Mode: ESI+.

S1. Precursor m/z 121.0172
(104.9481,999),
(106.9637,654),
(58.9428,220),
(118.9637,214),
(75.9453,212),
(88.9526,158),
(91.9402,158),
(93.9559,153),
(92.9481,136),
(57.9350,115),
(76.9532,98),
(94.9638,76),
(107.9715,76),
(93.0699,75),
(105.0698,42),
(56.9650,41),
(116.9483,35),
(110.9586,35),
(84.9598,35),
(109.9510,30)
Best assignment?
Reads as inorganic or metal-containing ion. Confidence 0.80. RT 9.6 min.

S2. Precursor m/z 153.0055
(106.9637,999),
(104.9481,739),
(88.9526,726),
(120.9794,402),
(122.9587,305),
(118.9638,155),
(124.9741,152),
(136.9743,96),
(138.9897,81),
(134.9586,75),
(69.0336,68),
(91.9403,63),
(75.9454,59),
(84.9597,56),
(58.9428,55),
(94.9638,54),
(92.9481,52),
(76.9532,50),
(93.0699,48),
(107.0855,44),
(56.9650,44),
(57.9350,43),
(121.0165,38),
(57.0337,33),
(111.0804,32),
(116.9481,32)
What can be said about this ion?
Reads as inorganic or metal-containing ion. Confidence 0.80. RT 9.6 min.

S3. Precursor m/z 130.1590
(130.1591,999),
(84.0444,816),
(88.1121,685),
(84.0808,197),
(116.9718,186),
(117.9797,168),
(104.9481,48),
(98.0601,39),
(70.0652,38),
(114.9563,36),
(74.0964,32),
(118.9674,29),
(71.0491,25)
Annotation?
Losses from the precursor: C3H6 to 88.1121. Composition C8H20N+; not identified further. RT 9.7 min.

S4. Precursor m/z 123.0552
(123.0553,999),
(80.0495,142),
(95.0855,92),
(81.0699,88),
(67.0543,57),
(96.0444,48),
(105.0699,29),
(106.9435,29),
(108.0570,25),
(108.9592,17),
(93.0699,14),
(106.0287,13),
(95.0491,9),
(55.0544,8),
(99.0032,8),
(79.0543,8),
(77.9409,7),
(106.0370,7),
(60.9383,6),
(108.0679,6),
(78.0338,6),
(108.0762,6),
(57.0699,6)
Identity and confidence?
Losses from the precursor: HCN to 96.0444, HNCO to 80.0495. Nicotinamide, NC(=O)c1cccnc1; C6H6N2O, [M+H]+. No standard was run. RT 9.7 min.

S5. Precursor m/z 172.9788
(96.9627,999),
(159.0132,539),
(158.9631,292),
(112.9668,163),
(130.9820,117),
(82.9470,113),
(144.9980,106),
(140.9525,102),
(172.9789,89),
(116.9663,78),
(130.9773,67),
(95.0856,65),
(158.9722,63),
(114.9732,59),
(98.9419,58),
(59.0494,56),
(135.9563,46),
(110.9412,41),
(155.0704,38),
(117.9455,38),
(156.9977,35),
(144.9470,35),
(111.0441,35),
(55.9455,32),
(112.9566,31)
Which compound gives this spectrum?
Losses from the precursor: CH4O to 140.9525. No formula scored well. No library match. RT 9.6 min.

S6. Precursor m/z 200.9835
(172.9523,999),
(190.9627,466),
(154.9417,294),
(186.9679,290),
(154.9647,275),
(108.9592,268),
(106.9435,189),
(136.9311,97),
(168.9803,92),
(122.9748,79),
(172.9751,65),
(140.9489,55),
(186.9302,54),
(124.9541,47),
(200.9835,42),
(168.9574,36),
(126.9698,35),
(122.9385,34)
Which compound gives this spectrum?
Reads as inorganic or metal-containing ion. Confidence 0.80. RT 9.6 min.

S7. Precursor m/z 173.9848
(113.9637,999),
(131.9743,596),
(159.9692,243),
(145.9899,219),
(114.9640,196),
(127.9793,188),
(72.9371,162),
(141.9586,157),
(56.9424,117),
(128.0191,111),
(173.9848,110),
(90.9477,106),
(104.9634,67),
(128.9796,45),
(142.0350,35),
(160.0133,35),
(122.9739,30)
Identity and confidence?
Reads as inorganic or metal-containing ion. Confidence 0.80. RT 9.6 min.

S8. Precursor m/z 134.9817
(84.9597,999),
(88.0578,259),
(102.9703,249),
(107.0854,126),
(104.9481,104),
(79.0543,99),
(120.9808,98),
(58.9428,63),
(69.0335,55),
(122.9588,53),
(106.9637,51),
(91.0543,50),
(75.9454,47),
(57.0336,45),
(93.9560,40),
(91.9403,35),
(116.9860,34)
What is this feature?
No formula scored well. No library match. RT 9.7 min.

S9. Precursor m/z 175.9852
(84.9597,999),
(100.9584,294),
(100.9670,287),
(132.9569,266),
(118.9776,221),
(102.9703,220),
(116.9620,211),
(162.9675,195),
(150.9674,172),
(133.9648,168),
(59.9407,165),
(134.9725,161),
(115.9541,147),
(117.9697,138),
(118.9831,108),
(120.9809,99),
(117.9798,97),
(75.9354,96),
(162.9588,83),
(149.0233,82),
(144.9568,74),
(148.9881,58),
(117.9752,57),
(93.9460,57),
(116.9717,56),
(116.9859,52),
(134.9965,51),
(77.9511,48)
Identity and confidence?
Reads as inorganic or metal-containing ion. Confidence 0.80. RT 9.6 min.

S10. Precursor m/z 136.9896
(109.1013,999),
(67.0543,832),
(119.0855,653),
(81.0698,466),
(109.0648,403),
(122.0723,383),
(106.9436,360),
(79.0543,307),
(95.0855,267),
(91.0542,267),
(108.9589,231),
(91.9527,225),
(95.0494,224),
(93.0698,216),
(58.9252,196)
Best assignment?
Losses from the precursor: C2H4 to 108.9589. No formula scored well. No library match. RT 9.7 min.

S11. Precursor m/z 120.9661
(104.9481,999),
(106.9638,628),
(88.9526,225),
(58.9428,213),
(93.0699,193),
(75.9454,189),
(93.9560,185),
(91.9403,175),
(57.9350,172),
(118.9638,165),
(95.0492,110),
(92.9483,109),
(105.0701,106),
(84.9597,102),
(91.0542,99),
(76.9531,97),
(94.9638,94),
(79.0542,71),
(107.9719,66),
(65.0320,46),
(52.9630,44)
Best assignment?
Reads as inorganic or metal-containing ion. Confidence 0.80. RT 9.7 min.

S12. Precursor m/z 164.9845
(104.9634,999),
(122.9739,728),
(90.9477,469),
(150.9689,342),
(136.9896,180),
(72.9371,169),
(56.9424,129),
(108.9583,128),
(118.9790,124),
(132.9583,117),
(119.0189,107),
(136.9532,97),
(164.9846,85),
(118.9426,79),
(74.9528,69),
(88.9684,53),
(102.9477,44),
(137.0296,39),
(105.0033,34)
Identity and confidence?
Reads as inorganic or metal-containing ion. Confidence 0.80. RT 9.8 min.

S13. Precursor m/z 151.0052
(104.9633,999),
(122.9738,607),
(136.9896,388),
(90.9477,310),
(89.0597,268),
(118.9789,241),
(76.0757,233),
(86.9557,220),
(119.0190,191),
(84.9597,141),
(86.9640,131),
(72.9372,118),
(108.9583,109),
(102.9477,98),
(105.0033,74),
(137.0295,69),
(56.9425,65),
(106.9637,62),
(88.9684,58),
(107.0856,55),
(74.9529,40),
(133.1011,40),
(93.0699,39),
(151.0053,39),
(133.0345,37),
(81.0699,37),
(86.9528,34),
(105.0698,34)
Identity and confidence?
Reads as inorganic or metal-containing ion. Confidence 0.80. RT 9.6 min.

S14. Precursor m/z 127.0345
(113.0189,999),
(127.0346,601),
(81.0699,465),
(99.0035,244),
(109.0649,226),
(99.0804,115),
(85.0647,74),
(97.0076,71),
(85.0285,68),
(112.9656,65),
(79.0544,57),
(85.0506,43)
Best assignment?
Losses from the precursor: C2H4 to 99.0035. No formula scored well. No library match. RT 9.7 min.

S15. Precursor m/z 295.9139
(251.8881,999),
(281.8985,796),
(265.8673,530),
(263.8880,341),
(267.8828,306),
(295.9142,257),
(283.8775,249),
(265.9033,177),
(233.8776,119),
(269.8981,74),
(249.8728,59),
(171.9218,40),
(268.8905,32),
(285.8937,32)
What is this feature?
Reads as inorganic or metal-containing ion. Confidence 0.80. RT 9.7 min.

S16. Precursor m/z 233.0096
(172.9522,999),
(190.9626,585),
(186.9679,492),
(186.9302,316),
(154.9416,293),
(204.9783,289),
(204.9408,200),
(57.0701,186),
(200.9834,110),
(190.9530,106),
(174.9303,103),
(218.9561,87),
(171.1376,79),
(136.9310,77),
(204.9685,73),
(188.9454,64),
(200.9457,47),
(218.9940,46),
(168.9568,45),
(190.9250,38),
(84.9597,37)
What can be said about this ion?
Reads as inorganic or metal-containing ion. Confidence 0.80. RT 9.7 min.

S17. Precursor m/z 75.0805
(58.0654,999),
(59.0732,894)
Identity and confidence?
Tentative composition C4H11O+. Some main peaks are unassigned, so the spectrum may be mixed. RT 9.6 min.

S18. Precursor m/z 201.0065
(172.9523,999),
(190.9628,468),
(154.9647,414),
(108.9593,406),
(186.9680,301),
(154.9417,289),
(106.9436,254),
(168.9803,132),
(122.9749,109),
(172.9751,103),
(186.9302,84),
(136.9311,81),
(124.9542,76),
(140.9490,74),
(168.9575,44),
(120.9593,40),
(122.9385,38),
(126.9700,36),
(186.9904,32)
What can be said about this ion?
Reads as inorganic or metal-containing ion. Confidence 0.80. RT 9.6 min.

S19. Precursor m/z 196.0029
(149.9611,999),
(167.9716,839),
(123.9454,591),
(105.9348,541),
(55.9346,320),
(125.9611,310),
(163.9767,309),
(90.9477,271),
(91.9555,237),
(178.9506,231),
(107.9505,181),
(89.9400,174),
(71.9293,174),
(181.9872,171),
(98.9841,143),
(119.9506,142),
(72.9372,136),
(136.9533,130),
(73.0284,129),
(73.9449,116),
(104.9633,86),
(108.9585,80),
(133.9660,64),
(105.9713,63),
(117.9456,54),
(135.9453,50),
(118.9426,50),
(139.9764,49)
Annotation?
Reads as inorganic or metal-containing ion. Confidence 0.80. RT 9.7 min.

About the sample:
Mass spectrometer: Q Exactive HF
Run type: pooled QC
Method: reverse phase, positive mode, data dependent acquisition, Q Exactive HF
Dataset: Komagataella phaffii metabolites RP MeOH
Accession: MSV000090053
